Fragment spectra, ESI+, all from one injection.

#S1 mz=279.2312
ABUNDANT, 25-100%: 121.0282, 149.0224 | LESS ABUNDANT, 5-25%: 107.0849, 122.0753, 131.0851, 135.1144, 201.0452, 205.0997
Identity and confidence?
Best ion formula, uncertain: C18H31O2+. Much of the strong signal is not assigned to this ion. tR 14.8 min.

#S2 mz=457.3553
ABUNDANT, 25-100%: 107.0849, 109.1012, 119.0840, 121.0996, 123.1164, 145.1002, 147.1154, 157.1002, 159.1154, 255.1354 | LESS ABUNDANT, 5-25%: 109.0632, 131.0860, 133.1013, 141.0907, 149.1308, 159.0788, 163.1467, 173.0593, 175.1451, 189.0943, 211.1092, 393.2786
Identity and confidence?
Low-mass fragments fit 159.1154 C12H15+, 157.1002 C12H13+, 145.1002 C11H13+, 141.0907 C8H13O2+, 123.1164 C9H15+, 109.1012 C8H13+, 107.0849 C8H11+. tR 14.8 min.

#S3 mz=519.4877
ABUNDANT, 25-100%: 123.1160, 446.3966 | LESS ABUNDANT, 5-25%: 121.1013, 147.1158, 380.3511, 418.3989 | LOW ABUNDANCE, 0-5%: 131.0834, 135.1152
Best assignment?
Low-mass fragments fit 147.1158 C11H15+, 123.1160 C9H15+. Tentative formulas, best first: C33H63N2O2+, score 0.47. tR 14.9 min.

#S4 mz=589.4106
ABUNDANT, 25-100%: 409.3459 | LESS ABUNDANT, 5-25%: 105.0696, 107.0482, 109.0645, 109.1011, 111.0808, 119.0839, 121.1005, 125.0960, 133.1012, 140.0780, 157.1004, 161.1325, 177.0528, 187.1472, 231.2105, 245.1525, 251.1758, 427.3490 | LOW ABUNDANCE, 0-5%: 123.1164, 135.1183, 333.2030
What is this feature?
Precursor loses C6H12O6 to 409.3459. Low-mass fragments fit 157.1004 C12H13+, 125.0960 C8H13O+, 109.1011 C8H13+, 109.0645 C7H9O+, 105.0696 C8H9+. tR 14.9 min.

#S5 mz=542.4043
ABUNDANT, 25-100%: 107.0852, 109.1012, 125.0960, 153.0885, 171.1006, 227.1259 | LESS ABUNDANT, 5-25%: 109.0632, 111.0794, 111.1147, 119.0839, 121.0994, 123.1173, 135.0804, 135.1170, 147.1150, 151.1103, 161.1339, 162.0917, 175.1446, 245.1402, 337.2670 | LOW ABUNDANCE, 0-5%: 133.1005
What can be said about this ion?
Best ion formula, uncertain: C30H56NO7+. tR 14.9 min.
Assigned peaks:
- 107.0852 C8H11+
- 109.1012 C8H13+
- 111.0794 C7H11O+
- 125.0960 C8H13O+
- 135.0804 C9H11O+
- 135.1170 C10H15+
- 151.1103 C10H15O+
- 171.1006 C9H15O3+
- 227.1259 C12H19O4+
- 245.1402 C15H19NO2+•

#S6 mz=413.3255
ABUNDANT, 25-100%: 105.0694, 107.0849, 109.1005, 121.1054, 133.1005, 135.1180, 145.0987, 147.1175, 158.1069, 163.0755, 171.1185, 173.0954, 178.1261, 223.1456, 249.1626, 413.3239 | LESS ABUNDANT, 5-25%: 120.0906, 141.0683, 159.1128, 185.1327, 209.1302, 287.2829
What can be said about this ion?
Best ion formula, uncertain: C24H45O5+. tR 14.9 min.

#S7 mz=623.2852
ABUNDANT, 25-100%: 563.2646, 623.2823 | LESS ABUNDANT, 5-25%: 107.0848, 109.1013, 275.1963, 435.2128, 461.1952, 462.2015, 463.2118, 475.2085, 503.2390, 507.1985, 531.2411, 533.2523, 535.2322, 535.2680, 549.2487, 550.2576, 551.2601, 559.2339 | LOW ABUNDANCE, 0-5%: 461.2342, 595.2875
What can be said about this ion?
C36H39N4O6+; most likely C36H38N4O6 as [M+H]+. No structure assigned. tR 14.9 min.

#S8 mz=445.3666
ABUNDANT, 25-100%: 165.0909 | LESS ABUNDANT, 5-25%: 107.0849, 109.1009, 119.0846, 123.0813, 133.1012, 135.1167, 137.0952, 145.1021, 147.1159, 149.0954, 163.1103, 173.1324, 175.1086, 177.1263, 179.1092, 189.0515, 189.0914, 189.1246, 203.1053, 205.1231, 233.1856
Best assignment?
C29H49O3+; most likely C29H48O3 as [M+H]+. No structure assigned. tR 14.9 min.
Assigned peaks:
- 107.0849 C8H11+
- 109.1009 C8H13+
- 119.0846 C9H11+
- 135.1167 C10H15+
- 137.0952 C9H13O+
- 147.1159 C11H15+
- 149.0954 C10H13O+
- 163.1103 C11H15O+
- 165.0909 C10H13O2+
- 173.1324 C13H17+
- 177.1263 C12H17O+
- 203.1053 C13H15O2+

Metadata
Organism: Oldenlandia diffusa
Mass spectrometer: 6545 Q-TOF LC/MS
Preparation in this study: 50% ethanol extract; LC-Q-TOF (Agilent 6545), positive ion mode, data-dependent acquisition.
Extract: 50% ethanol
Material: herbal medicine (traditional Chinese medicine) extract
Project: TCM BHSSC 50% EtOH extract Positive ion data
Accession: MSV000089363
